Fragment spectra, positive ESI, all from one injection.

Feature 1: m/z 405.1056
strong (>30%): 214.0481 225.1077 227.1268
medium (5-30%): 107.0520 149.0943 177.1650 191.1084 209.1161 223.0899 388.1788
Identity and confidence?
The ion is C20H18N2NaO6+. This ion alone may not settle the call. Much of the strong signal is not assigned to this ion. It comes off at 3.6 min.

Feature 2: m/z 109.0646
strong (>30%): 81.0707 [C6H9+ (loss of CO)] 109.0654 [C7H9O+ (precursor)]
medium (5-30%): 79.0538 [C6H7+ (loss of CH2O)] 86.0151
weak (<5%): 77.9903 80.0542 81.1044 82.0712 96.0092
Annotation?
The ion is C7H9O+. This scan alone may not settle the call. Estimated probability 0.91. It comes off at 3.6 min.

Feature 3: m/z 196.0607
strong (>30%): 121.0284 [C7H5O2+ (loss of C2H5NO2)] 196.0606 [C9H10NO4+ (precursor)]
medium (5-30%): 122.0318
weak (<5%): 113.9857 121.0968 124.9987 168.0198 178.0390 185.0862 191.0342
What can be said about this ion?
The ion is C9H10NO4+. This scan alone may not settle the call. Estimated probability 0.98. It comes off at 3.6 min.

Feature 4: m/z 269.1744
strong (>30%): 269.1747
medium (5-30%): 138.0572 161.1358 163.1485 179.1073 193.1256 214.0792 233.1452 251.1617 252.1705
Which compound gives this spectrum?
Ion formula probably C15H25O4+. It comes off at 3.6 min.

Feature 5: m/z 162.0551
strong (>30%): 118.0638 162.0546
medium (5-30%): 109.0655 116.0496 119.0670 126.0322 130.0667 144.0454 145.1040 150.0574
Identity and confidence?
Ion C9H8NO2+, likely [M+H]+ of C9H7NO2; structure open. It comes off at 3.6 min.

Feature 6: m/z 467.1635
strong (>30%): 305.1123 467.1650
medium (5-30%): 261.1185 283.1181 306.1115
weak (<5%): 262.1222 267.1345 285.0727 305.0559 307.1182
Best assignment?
Neutral losses: C6H10O5 to 305.1123. Ranked ion formulas (unconfirmed): C25H27N2O5S+ 0.14. It comes off at 3.6 min.

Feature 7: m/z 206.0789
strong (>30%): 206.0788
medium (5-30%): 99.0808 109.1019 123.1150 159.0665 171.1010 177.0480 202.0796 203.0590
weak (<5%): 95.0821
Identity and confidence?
Ion formula probably C9H13NNaO3+. It comes off at 3.6 min.

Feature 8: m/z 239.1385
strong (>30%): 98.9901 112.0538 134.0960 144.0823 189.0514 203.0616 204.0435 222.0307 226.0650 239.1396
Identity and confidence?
Ion formula probably C12H19N2O3+. This scan alone may not settle the call. It comes off at 3.6 min.

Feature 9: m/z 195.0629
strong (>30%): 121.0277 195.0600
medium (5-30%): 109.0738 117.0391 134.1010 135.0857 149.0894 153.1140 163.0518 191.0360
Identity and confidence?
Unknown. It comes off at 3.7 min.

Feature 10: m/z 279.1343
strong (>30%): 148.1130 [C10H14N+ (loss of C4H5NO4)] 175.1217 [C11H15N2+ (loss of C3H4O4)] 279.1348 [C14H19N2O4+ (precursor)]
medium (5-30%): 122.0604 [C7H8NO+ (loss of C7H11NO3)] 134.1002 176.1089 191.1155 219.1160 237.1242 [C12H17N2O3+ (loss of C2H2O)] 261.0817
Best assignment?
Ion formula probably C14H19N2O4+. Estimated probability 0.54. It comes off at 3.7 min.

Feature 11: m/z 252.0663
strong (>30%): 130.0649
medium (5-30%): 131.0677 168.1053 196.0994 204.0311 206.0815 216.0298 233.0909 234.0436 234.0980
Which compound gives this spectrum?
Ion formula probably C10H15NNaO3S+. This ion alone may not settle the call. Much of the strong signal is not assigned to this ion. It comes off at 3.8 min.

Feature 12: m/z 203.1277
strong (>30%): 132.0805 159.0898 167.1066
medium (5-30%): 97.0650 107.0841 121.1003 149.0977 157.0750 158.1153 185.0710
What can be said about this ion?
Neutral losses: 2 H2O to 167.1066. By mass alone: 132.0805 C9H10N+. It comes off at 3.8 min.

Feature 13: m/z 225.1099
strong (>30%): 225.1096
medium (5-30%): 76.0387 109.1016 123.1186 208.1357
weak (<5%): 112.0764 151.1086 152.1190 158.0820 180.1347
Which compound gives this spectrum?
Ion formula probably C10H18NaO4+. This ion alone may not settle the call. It comes off at 3.8 min.

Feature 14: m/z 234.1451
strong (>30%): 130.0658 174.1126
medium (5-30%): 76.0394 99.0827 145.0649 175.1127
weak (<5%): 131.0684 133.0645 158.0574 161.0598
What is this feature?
By mass alone: 76.0394 C2H6NO2+. It comes off at 3.8 min.

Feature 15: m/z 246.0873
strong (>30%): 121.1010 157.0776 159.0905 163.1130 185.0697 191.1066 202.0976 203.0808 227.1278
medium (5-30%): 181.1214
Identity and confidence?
Ion formula probably C12H12N3O3+. Much of the strong signal is not assigned to this ion. It comes off at 3.8 min.

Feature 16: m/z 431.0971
strong (>30%): 255.0648 [C15H11O4+ (loss of C6H8O6)]
medium (5-30%): 256.0685 431.0971 [C21H19O10+ (precursor)]
weak (<5%): 137.0219 199.0752 227.0691 248.1257 257.0789 [C15H13O4+ (loss of C6H6O6)] 428.1888 429.1962
Identity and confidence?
Ion C21H19O10+, likely [M+H]+ of C21H18O10; structure open. Class: Isoflavonoids. Estimated probability 0.84. It comes off at 3.9 min.
Structure candidates for C21H18O10 [M+H]+, most likely first: daidzein-7-o-glucuronide, O=C(O)C1OC(Oc2ccc3c(=O)c(-c4ccc(O)cc4)coc3c2)C(O)C(O)C1O (0.49); Daidzein 4'-O-glucuronide, O=C(O)C1OC(Oc2ccc(-c3coc4cc(O)ccc4c3=O)cc2)C(O)C(O)C1O (0.06); other (0.45)

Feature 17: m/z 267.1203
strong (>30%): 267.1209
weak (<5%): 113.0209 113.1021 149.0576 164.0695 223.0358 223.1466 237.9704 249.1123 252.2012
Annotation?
The ion is C12H20NaO5+. This ion alone may not settle the call. It comes off at 3.9 min.

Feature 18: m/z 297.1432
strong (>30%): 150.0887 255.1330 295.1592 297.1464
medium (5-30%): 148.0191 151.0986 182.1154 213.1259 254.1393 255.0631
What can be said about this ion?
Neutral losses: C2H2O to 255.1330. It comes off at 3.9 min.

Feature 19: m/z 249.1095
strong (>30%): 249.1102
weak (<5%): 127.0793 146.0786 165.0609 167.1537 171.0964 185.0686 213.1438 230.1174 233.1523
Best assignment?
The ion is C12H18NaO4+. This ion alone may not settle the call. It comes off at 3.9 min.

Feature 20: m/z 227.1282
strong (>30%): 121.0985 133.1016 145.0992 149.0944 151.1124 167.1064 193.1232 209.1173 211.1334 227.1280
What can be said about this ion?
The ion is C12H19O4+. It comes off at 3.9 min.

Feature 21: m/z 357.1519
strong (>30%): 195.1001 [C9H16NaO3+ (loss of C6H10O5)] 357.1525 [C15H26NaO8+ (precursor)]
weak (<5%): 183.1166 [C14H15+ (loss of CH11NaO8)] 185.0449 [C8H9O5+ (loss of C7H17NaO3)] 196.1037 227.0473 281.1029 292.2017 355.1067 355.2157
What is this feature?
Ion formula probably C15H26NaO8+. Estimated probability 0.81. It comes off at 3.9 min.

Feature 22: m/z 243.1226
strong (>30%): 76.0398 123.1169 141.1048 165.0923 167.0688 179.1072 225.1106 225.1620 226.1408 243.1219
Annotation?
The ion is C12H19O5+. It comes off at 3.9 min.

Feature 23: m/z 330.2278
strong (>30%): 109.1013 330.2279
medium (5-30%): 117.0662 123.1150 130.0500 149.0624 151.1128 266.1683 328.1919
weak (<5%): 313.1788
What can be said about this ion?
Ion formula probably C17H32NO5+. It comes off at 4.0 min.

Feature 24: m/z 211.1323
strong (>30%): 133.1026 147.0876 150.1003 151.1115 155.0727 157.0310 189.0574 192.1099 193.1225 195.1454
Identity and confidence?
Neutral losses: H2O to 193.1225, C2H4O2 to 151.1115. It comes off at 4.0 min.

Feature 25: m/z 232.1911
strong (>30%): 196.1692 [C12H22NO+ (loss of 2 H2O)] 214.1814 [C12H24NO2+ (loss of H2O)] 232.1903 [C12H26NO3+ (precursor)]
medium (5-30%): 214.1430
weak (<5%): 83.0856 [C6H11+ (loss of C6H15NO3)] 130.0652 162.1398 195.9314 215.1587 215.1802
What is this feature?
Ion C12H26NO3+, likely [M+H]+ of C12H25NO3; structure open. Estimated probability 0.80. It comes off at 4.0 min.

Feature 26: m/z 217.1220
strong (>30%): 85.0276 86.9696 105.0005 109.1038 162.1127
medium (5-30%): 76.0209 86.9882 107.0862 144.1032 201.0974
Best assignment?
By mass alone: 107.0862 C8H11+. It comes off at 4.0 min.

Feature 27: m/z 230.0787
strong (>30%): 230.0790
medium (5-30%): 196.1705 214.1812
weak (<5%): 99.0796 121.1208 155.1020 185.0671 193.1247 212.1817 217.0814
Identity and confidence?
Ion formula probably C11H13NNaO3+. This ion alone may not settle the call. It comes off at 4.0 min.

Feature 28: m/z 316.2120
strong (>30%): 316.2114 [C16H30NO5+ (precursor)]
medium (5-30%): 81.0686 [C6H9+] 99.0798 [C6H11O+] 145.0638 [C10H9O+ (loss of C6H21NO4)] 149.0611 [C9H9O2+ (loss of C7H21NO3)] 281.1175
weak (<5%): 100.0854 133.0660 [C9H9O+ (loss of C7H21NO4)] 179.0777 217.1680
Identity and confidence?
Ion formula probably C16H30NO5+. This spectrum alone may not be enough to confirm it. Estimated probability 0.70. It comes off at 4.0 min.

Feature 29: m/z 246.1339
strong (>30%): 130.0498 [C5H8NO3+ (loss of C6H12O2)] 148.0594 [C5H10NO4+ (loss of C6H10O)] 246.1304
medium (5-30%): 79.0515 84.0455 [C4H6NO+ (loss of C7H14O4)] 102.0560 [C4H8NO2+ (loss of C7H12O3)] 165.0529 203.0701 205.9644 228.1140
What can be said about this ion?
[M+H]+ of C11H19NO5; a weak lead is Glu-C6:0, CCCCCC(=O)NC(CCC(=O)O)C(=O)O or something close to it. Class: Carboxylic acids and derivatives. Estimated probability 0.57. It comes off at 4.0 min.
Structure candidates for C11H19NO5 [M+H]+, most likely first: Glu-C6:0, CCCCCC(=O)NC(CCC(=O)O)C(=O)O (0.34); 2-(3-methylpentanoylamino)pentanedioic acid, CCC(C)CC(=O)NC(CCC(=O)O)C(=O)O (0.04); other (0.62)

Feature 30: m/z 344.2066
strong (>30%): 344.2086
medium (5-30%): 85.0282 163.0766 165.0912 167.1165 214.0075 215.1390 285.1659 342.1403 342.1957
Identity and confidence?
Ion formula probably C17H30NO6+. This scan alone may not settle the call. It comes off at 4.0 min.

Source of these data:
Sample origin: Mus musculus
Mass spectrometer: Bruker impact HD (Q-TOF)
Preparation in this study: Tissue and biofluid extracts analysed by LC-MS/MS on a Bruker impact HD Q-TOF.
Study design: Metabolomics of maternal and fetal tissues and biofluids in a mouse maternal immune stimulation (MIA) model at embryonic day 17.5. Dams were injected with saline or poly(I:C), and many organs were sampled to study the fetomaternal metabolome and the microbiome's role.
Time: embryonic day 17.5
Treatment: poly(I:C) (maternal immune stimulation)
Material: urine
Dataset: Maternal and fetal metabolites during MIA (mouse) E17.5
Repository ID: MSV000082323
